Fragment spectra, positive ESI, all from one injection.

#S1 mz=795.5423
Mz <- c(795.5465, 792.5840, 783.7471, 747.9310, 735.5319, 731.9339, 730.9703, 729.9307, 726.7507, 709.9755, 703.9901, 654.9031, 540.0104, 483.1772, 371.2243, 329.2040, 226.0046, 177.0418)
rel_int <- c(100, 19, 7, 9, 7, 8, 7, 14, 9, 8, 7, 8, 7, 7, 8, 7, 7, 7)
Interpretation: Best ion formula, uncertain: C39H80NaO14+. This ion alone may not settle the call. Eluted at 5.8 min.

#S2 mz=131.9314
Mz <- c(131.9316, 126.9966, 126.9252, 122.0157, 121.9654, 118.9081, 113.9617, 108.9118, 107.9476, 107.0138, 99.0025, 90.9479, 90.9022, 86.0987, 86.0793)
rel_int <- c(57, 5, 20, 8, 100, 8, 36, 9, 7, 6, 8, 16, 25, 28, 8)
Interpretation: Reads as inorganic or metal-containing ion. Eluted at 5.8 min.

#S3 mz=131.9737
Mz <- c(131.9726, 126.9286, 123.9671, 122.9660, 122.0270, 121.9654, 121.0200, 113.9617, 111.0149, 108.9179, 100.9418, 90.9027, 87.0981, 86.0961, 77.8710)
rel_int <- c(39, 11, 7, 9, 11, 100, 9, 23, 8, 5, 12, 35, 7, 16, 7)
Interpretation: Reads as inorganic or metal-containing ion. Eluted at 5.8 min.

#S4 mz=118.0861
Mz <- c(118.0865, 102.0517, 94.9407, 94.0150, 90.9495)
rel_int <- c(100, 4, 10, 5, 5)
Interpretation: Composition C5H12NO2+; not identified further. Eluted at 6.0 min.

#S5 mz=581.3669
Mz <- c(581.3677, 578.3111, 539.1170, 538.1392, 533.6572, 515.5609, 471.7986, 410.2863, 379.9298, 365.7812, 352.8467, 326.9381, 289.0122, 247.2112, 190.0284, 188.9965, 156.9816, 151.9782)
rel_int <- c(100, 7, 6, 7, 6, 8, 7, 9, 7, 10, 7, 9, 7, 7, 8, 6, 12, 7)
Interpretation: Best ion formula, uncertain: C30H54NaO9+. This ion alone may not settle the call. Eluted at 6.0 min.

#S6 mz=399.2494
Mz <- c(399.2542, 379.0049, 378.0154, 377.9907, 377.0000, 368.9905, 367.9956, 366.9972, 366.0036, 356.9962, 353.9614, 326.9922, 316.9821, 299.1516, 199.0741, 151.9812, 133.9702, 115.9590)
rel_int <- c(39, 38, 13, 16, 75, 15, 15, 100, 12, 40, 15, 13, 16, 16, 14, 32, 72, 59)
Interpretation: Best ion formula, uncertain: C18H40O7P+. This scan alone may not settle the call. Some main peaks are unassigned, so the spectrum may be mixed. Eluted at 6.1 min.

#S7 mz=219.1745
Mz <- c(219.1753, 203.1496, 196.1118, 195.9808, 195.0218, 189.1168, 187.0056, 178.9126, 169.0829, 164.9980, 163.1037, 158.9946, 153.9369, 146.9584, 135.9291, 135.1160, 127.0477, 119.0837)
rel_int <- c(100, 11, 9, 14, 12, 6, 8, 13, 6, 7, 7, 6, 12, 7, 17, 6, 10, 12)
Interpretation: Composition C15H23O+; not identified further. This scan alone may not settle the call. Eluted at 6.1 min.

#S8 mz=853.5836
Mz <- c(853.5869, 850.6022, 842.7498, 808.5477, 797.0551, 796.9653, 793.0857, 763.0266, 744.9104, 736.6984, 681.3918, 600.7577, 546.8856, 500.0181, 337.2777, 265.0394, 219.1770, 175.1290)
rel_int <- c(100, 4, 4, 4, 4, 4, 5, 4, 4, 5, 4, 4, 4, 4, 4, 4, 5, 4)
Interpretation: Best ion formula, uncertain: C42H86NaO15+. This ion alone may not settle the call. Eluted at 6.1 min.

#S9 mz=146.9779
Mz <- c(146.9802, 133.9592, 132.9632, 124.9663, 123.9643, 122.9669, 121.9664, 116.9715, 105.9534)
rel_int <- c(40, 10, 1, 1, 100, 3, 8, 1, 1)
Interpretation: Reads as inorganic or metal-containing ion. Eluted at 6.1 min.

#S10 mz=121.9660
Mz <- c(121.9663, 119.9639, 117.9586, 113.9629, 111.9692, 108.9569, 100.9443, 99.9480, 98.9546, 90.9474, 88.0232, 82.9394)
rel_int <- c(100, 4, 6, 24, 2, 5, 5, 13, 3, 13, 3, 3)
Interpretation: Reads as inorganic or metal-containing ion. Eluted at 6.1 min.

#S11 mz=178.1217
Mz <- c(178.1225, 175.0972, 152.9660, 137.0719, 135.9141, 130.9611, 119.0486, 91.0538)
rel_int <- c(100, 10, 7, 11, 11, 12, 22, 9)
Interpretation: Losses from the precursor: C3H9N to 119.0486. Assigned ions: 119.0486 C8H7O+, 91.0538 C7H7+. Best ion formula, uncertain: C11H16NO+. Eluted at 6.1 min.

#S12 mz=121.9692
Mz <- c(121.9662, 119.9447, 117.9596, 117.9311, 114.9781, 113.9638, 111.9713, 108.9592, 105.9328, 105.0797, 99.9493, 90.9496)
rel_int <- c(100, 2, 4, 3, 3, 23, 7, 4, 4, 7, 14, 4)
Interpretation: Reads as inorganic or metal-containing ion. Eluted at 6.2 min.

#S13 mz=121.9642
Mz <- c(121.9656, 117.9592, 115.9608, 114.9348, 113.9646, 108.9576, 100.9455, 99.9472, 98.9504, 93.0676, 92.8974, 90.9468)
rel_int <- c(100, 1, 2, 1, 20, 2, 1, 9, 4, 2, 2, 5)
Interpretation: Reads as inorganic or metal-containing ion. Eluted at 6.2 min.

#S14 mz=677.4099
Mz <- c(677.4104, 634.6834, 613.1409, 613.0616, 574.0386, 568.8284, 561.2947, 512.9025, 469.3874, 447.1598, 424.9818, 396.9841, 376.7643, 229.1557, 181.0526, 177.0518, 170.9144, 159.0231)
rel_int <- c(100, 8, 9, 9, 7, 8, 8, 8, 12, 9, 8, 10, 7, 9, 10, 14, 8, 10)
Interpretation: Best ion formula, uncertain: C34H61O13+. This scan alone may not settle the call. Eluted at 6.2 min.

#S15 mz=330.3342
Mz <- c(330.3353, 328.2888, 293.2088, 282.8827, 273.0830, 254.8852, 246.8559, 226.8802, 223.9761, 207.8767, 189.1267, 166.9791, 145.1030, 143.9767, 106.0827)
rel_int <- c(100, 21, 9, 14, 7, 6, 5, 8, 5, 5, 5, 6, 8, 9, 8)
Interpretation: Best ion formula, uncertain: C20H44NO2+. This scan alone may not settle the call. Eluted at 6.2 min.

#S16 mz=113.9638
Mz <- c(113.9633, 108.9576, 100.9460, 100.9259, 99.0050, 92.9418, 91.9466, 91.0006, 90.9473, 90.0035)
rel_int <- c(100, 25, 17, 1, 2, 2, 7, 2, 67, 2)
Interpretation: Reads as inorganic or metal-containing ion. Eluted at 6.2 min.

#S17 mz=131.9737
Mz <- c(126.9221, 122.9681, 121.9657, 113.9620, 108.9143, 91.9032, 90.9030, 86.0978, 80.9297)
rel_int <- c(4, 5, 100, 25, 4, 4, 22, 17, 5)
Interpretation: Reads as inorganic or metal-containing ion. Eluted at 6.2 min.

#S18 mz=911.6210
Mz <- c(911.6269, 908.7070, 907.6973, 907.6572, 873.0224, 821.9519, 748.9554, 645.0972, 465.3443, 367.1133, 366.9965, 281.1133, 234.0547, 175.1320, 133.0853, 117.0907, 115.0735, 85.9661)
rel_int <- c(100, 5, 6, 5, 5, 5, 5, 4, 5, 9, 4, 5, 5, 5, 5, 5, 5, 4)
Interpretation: Best ion formula, uncertain: C45H92NaO16+. This ion alone may not settle the call. Eluted at 6.3 min.

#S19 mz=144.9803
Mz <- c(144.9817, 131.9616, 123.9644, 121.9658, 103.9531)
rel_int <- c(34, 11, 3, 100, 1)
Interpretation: Reads as inorganic or metal-containing ion. Eluted at 6.3 min.

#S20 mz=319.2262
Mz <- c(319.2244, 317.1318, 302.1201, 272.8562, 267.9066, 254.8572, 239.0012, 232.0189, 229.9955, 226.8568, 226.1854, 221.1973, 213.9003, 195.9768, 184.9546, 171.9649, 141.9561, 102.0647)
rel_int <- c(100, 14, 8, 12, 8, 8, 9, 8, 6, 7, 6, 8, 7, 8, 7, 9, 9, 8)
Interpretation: Best ion formula, uncertain: C20H31O3+. This scan alone may not settle the call. Eluted at 6.4 min.

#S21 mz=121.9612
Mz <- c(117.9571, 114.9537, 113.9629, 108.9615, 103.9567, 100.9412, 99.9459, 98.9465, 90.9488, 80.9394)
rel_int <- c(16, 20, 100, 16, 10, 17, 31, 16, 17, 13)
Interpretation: Reads as inorganic or metal-containing ion. This scan alone may not settle the call. Eluted at 6.4 min.

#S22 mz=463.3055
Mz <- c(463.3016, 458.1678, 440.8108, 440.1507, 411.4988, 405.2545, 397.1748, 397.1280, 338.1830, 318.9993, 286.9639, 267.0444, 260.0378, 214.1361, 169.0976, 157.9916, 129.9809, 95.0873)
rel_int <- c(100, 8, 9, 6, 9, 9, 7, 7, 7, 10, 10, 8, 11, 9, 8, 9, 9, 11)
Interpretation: Best ion formula, uncertain: C25H44NaO6+. This ion alone may not settle the call. Eluted at 6.4 min.

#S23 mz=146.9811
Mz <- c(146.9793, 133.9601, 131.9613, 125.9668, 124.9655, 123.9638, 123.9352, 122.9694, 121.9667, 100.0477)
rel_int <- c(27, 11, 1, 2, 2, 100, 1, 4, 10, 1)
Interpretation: Reads as inorganic or metal-containing ion. Eluted at 6.5 min.

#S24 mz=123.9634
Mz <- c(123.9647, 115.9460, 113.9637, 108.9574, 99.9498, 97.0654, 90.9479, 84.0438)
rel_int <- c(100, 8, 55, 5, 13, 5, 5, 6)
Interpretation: Reads as inorganic or metal-containing ion. Eluted at 6.5 min.

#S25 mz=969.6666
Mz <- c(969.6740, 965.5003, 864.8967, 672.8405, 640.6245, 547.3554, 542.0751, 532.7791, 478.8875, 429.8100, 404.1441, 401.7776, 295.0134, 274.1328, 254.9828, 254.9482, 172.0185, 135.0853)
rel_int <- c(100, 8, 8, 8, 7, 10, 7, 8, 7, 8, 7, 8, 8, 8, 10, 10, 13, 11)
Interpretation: Composition C48H98NaO17+; not identified further. This ion alone may not settle the call. Eluted at 6.5 min.

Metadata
Study organism: Homo sapiens
Mass spectrometer: maXis
Preparation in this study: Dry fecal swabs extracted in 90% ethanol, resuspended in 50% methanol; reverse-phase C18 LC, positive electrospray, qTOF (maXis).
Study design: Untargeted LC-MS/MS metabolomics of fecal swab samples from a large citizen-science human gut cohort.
Dataset: AmericanGut3K dataset
